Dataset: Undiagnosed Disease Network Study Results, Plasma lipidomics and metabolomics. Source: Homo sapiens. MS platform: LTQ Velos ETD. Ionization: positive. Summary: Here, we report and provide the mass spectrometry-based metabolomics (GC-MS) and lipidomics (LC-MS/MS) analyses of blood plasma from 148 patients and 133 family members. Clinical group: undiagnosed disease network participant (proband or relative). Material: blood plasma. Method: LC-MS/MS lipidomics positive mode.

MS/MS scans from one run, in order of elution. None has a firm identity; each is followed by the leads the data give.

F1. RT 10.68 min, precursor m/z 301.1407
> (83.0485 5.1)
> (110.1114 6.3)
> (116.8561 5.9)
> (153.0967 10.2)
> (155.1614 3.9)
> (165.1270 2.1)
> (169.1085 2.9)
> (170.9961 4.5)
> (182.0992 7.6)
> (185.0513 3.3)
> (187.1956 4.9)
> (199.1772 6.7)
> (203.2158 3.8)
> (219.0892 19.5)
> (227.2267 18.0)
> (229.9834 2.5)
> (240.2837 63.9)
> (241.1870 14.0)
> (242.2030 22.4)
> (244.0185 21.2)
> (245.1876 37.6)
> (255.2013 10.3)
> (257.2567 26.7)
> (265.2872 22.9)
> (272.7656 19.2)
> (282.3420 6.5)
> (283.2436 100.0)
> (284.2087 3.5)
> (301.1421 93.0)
Tentative composition C16H22NaO4+. A better scan would help confirm this. Some main peaks are unassigned, so the spectrum may be mixed.

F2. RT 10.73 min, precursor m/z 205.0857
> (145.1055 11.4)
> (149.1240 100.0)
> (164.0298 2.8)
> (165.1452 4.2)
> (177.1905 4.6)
Tentative composition C12H13O3+. A better scan would help confirm this. Some main peaks are unassigned, so the spectrum may be mixed.

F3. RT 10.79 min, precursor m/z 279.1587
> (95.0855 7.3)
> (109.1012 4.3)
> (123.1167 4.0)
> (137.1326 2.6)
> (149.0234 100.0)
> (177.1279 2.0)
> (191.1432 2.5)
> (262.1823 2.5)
[M+H]+ of C16H22O4; a weak lead is Dibutyl phthalate, CCCCOC(=O)c1ccccc1C(=O)OCCCC or something close to it. (p = 0.52).
Possible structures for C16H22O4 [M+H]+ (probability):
- Dibutyl phthalate, CCCCOC(=O)c1ccccc1C(=O)OCCCC: 0.52
- Diisobutyl phthalate, CC(C)COC(=O)c1ccccc1C(=O)OCC(C)C: 0.07
- MEHP, CCCCC(CC)COC(=O)c1ccccc1C(=O)O: 0.05
- other: 0.36
Fragment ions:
- m/z 95.0855 C7H11+
- m/z 109.1012 C8H13+
- m/z 149.0234 C8H5O3+

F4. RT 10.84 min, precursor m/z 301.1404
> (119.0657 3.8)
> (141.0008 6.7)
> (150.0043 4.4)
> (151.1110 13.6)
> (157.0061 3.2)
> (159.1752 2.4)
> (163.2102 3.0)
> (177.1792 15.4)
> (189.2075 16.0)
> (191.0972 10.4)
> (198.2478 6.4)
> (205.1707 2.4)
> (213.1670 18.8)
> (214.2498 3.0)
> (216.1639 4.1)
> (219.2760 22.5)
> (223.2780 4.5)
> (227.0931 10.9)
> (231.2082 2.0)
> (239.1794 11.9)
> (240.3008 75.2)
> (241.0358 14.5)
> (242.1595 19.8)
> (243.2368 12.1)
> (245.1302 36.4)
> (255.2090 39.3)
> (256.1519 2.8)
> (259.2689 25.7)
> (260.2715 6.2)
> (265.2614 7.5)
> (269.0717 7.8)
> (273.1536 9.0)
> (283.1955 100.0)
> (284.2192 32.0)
Tentative composition C16H22NaO4+. A better scan would help confirm this. Some main peaks are unassigned, so the spectrum may be mixed.

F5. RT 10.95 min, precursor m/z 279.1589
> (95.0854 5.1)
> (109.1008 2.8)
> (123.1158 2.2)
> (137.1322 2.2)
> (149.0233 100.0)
[M+H]+ of C16H22O4; a weak lead is Dibutyl phthalate, CCCCOC(=O)c1ccccc1C(=O)OCCCC or something close to it. (p = 0.52).
Possible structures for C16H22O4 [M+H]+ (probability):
- Dibutyl phthalate, CCCCOC(=O)c1ccccc1C(=O)OCCCC: 0.52
- Diisobutyl phthalate, CC(C)COC(=O)c1ccccc1C(=O)OCC(C)C: 0.07
- MEHP, CCCCC(CC)COC(=O)c1ccccc1C(=O)O: 0.05
- other: 0.36
Fragment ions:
- m/z 95.0854 C7H11+
- m/z 149.0233 C8H5O3+

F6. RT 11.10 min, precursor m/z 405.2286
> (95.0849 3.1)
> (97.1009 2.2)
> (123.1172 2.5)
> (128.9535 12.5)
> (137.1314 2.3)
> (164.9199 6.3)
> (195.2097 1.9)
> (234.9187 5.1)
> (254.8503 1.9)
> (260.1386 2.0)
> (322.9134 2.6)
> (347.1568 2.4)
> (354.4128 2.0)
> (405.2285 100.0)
By mass alone: 123.1172 C9H15+, 97.1009 C7H13+, 95.0849 C7H11+.

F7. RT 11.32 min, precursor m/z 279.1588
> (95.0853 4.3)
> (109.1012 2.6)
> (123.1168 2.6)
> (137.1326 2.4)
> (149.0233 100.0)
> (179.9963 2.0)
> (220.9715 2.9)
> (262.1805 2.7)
[M+H]+ of C16H22O4; a weak lead is Dibutyl phthalate, CCCCOC(=O)c1ccccc1C(=O)OCCCC or something close to it. (p = 0.51).
Possible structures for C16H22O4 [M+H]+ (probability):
- Dibutyl phthalate, CCCCOC(=O)c1ccccc1C(=O)OCCCC: 0.51
- Diisobutyl phthalate, CC(C)COC(=O)c1ccccc1C(=O)OCC(C)C: 0.07
- MEHP, CCCCC(CC)COC(=O)c1ccccc1C(=O)O: 0.05
- other: 0.37
Fragment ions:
- m/z 95.0853 C7H11+
- m/z 149.0233 C8H5O3+

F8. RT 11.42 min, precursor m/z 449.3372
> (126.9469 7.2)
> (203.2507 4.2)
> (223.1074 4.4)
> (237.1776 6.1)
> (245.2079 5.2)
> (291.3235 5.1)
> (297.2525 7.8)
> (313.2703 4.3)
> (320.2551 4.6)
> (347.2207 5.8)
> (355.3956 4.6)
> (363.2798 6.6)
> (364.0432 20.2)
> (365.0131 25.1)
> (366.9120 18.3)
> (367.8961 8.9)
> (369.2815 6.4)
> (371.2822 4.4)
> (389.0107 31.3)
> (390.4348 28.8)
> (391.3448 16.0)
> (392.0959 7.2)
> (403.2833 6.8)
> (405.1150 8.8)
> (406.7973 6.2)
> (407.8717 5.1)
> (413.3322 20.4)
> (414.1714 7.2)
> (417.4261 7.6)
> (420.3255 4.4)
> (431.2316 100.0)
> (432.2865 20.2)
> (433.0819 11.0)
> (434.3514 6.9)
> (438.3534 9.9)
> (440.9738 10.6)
Tentative composition C26H45N2O4+. A better scan would help confirm this. Some main peaks are unassigned, so the spectrum may be mixed.

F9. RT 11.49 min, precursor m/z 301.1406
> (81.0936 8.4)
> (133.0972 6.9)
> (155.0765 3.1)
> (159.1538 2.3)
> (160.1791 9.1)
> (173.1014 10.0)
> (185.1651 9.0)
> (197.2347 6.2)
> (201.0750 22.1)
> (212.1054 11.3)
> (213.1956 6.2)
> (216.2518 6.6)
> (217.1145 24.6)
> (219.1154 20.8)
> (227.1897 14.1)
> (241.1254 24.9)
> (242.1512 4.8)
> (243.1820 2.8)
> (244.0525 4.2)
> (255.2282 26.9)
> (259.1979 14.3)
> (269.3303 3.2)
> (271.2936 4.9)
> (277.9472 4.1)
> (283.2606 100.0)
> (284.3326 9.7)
Ion formula C16H22NaO4+; adduct and structure open. Another ion of the same compound would help confirm this. Some main peaks are unassigned, so the spectrum may be mixed.

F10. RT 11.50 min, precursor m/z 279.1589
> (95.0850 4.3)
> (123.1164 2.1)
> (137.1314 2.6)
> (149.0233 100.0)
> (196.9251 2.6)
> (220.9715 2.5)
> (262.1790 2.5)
Ion C16H23O4+, likely [M+H]+ of C16H22O4; structure open. (p = 0.95).
Possible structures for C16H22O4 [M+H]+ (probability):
- Dibutyl phthalate, CCCCOC(=O)c1ccccc1C(=O)OCCCC: 0.30
- Diisobutyl phthalate, CC(C)COC(=O)c1ccccc1C(=O)OCC(C)C: 0.11
- MEHP, CCCCC(CC)COC(=O)c1ccccc1C(=O)O: 0.08
- Octyl hydrogen phthalate, CCCCCCCCOC(=O)c1ccccc1C(=O)O: 0.05
- other: 0.46
Fragment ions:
- m/z 95.0850 C7H11+
- m/z 149.0233 C8H5O3+

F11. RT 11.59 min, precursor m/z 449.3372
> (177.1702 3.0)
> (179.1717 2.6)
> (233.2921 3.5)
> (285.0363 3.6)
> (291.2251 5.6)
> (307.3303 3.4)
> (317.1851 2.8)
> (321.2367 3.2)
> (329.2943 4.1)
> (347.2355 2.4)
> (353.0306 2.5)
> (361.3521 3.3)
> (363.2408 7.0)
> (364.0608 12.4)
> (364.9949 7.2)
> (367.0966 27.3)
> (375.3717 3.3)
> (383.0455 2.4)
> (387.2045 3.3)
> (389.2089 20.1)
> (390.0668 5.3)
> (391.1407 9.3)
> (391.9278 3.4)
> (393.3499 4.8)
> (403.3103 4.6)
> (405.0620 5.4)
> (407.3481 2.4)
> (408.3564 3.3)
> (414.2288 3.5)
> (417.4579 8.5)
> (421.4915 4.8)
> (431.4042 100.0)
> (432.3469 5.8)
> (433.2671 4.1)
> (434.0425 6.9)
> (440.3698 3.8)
Tentative composition C26H45N2O4+. A better scan would help confirm this. Some main peaks are unassigned, so the spectrum may be mixed.

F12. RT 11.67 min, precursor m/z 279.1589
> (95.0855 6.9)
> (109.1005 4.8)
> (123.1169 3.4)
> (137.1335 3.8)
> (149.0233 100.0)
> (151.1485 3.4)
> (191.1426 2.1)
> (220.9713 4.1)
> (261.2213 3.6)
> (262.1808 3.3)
[M+H]+ of C16H22O4; a weak lead is Dibutyl phthalate, CCCCOC(=O)c1ccccc1C(=O)OCCCC or something close to it. (p = 0.51).
Possible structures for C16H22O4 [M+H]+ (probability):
- Dibutyl phthalate, CCCCOC(=O)c1ccccc1C(=O)OCCCC: 0.51
- Diisobutyl phthalate, CC(C)COC(=O)c1ccccc1C(=O)OCC(C)C: 0.07
- MEHP, CCCCC(CC)COC(=O)c1ccccc1C(=O)O: 0.05
- other: 0.37
Fragment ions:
- m/z 95.0855 C7H11+
- m/z 109.1005 C8H13+
- m/z 149.0233 C8H5O3+

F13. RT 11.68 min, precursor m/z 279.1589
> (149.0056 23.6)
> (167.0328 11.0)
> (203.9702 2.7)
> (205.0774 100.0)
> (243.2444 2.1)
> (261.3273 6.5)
Tentative composition C16H23O4+. A better scan would help confirm this. Some main peaks are unassigned, so the spectrum may be mixed.

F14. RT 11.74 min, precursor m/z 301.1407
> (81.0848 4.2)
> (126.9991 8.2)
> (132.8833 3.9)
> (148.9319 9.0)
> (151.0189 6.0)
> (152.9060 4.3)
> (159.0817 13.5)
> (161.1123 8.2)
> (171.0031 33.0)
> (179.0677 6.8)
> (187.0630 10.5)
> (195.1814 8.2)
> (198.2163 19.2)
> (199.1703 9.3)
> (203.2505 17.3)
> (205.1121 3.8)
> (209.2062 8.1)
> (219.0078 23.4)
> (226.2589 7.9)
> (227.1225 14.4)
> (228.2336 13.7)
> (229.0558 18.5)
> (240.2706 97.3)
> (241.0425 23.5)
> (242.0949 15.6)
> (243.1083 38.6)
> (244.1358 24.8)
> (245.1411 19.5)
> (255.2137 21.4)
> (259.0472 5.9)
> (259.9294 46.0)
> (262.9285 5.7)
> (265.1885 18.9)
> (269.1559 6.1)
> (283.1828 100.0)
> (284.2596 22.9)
Tentative composition C16H22NaO4+. A better scan would help confirm this. Some main peaks are unassigned, so the spectrum may be mixed.

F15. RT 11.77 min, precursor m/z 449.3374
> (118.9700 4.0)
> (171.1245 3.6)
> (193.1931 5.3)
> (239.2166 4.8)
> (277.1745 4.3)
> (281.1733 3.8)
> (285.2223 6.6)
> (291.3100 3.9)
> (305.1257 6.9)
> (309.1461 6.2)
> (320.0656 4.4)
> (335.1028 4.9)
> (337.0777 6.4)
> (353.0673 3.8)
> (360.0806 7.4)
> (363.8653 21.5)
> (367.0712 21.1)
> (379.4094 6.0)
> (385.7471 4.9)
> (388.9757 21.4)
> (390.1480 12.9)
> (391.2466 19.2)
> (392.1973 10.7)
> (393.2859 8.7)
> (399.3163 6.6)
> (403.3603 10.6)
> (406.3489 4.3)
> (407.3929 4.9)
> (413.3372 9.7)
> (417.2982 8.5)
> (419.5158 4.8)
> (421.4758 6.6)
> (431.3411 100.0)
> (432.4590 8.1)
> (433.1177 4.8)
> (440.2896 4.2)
Tentative composition C26H45N2O4+. A better scan would help confirm this. Some main peaks are unassigned, so the spectrum may be mixed.
